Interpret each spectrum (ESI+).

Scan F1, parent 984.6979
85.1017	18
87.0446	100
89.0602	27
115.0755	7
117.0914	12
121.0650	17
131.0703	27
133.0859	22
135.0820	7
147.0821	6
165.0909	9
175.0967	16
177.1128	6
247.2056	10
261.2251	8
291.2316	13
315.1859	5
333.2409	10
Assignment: Low-mass fragments fit 121.0650 C8H9O+, 117.0914 C6H13O2+, 115.0755 C6H11O2+, 89.0602 C4H9O2+, 87.0446 C4H7O2+, 85.1017 C6H13+. Elutes at 6.3 min.

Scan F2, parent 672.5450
85.1018	32	C6H13+
87.0446	30	C4H7O2+
89.0602	100
117.0913	14	C6H13O2+
121.0650	29	C8H9O+
131.1069	9	C7H15O2+
133.0860	77
135.0806	9
147.0802	8	C10H11O+
163.1116	8	C11H15O+
165.0909	18	C10H13O2+
177.1122	21
209.1169	10	C12H17O3+
247.2056	8	C17H27O+
291.2323	19	C19H31O2+
403.2328	17	C20H35O8+
529.3728	23	C29H53O8+
530.3768	13
Assignment: [M+NH4]+ of C38H70O8; a weak lead is CCCCCCCCCCCCCCCCCCc1ccc(OCCOCCOCCOCCOCCOCCOCCO)cc1 or something close to it. (p = 0.52). Elutes at 6.3 min.
Structure candidates for C38H70O8 [M+NH4]+, most likely first: CCCCCCCCCCCCCCCCCCc1ccc(OCCOCCOCCOCCOCCOCCOCCO)cc1 23%; CCCCCCCCCOCCOCCOCCOCCOCCOCCOCCOc1ccc(CCCCCCCCC)cc1 (in silico) 3%; something else 74%

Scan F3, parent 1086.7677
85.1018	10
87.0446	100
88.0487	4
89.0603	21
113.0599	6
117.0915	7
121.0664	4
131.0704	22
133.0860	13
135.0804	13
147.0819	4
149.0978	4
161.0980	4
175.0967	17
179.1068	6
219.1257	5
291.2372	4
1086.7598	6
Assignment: Low-mass fragments fit 117.0915 C6H13O2+, 113.0599 C6H9O2+, 89.0603 C4H9O2+, 87.0446 C4H7O2+, 85.1018 C6H13+. Elutes at 6.4 min.

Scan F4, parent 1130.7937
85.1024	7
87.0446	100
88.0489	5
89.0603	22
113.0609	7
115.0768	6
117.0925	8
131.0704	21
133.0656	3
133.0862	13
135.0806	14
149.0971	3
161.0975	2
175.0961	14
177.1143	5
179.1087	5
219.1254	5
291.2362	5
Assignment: Low-mass fragments fit 131.0704 C6H11O3+, 89.0603 C4H9O2+, 87.0446 C4H7O2+. Elutes at 6.4 min.

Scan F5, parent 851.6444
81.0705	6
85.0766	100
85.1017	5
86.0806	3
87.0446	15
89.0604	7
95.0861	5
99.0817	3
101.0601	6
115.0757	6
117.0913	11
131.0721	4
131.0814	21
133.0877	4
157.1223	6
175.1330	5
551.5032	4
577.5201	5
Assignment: Low-mass fragments fit 131.0814 C5H11N2O2+, 117.0913 C6H13O2+, 115.0757 C6H11O2+, 101.0601 C5H9O2+, 89.0604 C4H9O2+, 87.0446 C4H7O2+, 85.1017 C6H13+, 85.0766 C4H9N2+, 81.0705 C6H9+. Elutes at 6.4 min.

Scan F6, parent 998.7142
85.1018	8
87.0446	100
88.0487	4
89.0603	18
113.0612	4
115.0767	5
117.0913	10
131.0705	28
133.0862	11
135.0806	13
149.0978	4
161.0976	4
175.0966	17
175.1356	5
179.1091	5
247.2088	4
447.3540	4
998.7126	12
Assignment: Low-mass fragments fit 131.0705 C6H11O3+, 117.0913 C6H13O2+, 89.0603 C4H9O2+, 87.0446 C4H7O2+, 85.1018 C6H13+. Elutes at 6.5 min.

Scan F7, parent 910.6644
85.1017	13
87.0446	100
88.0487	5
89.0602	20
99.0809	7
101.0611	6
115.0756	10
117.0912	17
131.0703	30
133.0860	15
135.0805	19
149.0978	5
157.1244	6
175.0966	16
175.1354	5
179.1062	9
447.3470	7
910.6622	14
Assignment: Low-mass fragments fit 117.0912 C6H13O2+, 115.0756 C6H11O2+, 99.0809 C6H11O+, 89.0602 C4H9O2+, 87.0446 C4H7O2+, 85.1017 C6H13+. Elutes at 6.5 min.

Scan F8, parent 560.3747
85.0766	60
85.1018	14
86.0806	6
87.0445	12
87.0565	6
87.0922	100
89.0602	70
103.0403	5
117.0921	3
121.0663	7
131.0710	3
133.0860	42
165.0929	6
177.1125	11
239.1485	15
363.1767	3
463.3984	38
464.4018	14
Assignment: Low-mass fragments fit 89.0602 C4H9O2+, 87.0922 C4H11N2+, 87.0445 C4H7O2+, 85.1018 C6H13+, 85.0766 C4H9N2+. Elutes at 6.5 min.

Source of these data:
Listed for the study as a whole: Homo sapiens, environmental samples
MS platform: Orbitrap (Q-Exactive)
Study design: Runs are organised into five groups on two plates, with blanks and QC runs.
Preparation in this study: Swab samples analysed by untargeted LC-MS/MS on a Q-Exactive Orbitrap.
Material: swab
